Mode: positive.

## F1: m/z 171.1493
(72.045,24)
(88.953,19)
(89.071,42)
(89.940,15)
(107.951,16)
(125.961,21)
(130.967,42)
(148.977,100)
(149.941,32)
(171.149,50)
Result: Tentative composition C9H19N2O+. This scan alone may not settle the call. Much of the strong signal is not assigned to this ion. RT = 8.7 min

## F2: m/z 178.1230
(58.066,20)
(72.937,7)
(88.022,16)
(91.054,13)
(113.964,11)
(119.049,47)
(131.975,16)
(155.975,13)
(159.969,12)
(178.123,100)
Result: Ion formula C11H16NO+; adduct and structure open. RT = 8.7 min

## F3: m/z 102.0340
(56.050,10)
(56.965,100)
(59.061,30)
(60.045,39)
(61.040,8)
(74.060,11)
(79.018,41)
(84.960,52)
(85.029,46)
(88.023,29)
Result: No formula scored well. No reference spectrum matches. RT = 8.7 min

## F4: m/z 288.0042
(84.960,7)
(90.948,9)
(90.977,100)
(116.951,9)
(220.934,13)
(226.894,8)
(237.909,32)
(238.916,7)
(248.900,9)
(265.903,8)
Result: Likely inorganic or metal-containing ion. (p = 0.80). RT = 8.7 min

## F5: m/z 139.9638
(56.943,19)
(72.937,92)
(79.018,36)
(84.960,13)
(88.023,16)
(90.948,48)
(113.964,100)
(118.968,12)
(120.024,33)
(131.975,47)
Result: Likely inorganic or metal-containing ion. (p = 0.80). RT = 8.8 min

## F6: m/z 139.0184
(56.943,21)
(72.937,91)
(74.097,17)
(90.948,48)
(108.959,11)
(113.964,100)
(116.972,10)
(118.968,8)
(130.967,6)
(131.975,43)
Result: Likely inorganic or metal-containing ion. (p = 0.80). RT = 8.8 min

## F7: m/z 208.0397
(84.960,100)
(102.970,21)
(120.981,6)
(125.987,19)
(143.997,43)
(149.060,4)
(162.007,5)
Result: Probably not a sample metabolite as such: calcium adduct ion, CaC7H10N3O2+. (p = 0.80). RT = 9.0 min

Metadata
Organism: Mus musculus
Instrument: Q Exactive
Material: blood plasma
Time: 10 weeks
Project: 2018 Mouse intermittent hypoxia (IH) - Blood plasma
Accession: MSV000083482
